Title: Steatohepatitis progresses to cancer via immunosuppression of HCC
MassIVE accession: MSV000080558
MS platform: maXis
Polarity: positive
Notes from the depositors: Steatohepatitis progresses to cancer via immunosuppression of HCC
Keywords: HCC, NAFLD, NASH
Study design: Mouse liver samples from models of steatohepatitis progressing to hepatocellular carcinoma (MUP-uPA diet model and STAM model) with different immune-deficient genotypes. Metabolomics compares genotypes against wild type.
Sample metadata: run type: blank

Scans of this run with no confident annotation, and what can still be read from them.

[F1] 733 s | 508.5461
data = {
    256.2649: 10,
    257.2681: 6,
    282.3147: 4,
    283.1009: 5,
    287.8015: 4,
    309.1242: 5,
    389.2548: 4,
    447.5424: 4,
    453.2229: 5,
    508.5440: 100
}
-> Tentative composition C34H70NO+. This scan alone may not settle the call.

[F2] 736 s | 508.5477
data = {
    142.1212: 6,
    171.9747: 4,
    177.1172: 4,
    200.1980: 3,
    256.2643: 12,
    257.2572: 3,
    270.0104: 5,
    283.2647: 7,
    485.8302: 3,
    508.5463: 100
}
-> Tentative composition C34H70NO+. This scan alone may not settle the call.

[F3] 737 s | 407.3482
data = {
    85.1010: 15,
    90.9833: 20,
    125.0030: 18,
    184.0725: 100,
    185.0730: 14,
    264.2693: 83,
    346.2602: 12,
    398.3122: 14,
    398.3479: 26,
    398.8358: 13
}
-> Fragments with one fitting formula: 85.1010 C6H13+.

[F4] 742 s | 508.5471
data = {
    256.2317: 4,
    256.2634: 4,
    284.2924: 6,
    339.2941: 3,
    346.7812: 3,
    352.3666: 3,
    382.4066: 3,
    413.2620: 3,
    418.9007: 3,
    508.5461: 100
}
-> Tentative composition C34H70NO+. This scan alone may not settle the call.

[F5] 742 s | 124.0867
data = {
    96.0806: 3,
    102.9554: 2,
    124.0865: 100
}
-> Tentative composition C6H10N3+. This scan alone may not settle the call.

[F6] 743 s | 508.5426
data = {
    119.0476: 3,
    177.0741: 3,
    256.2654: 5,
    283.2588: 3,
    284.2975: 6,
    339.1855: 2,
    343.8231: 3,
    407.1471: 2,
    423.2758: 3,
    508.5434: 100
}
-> Tentative composition C34H70NO+. This scan alone may not settle the call.

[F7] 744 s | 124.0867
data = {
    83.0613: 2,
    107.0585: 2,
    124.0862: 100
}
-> Composition C6H10N3+; not identified further. This scan alone may not settle the call.

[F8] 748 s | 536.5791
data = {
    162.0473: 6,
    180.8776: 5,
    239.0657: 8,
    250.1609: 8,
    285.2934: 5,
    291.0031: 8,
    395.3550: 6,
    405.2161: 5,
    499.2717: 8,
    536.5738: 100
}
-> Tentative composition C36H74NO+. This scan alone may not settle the call.
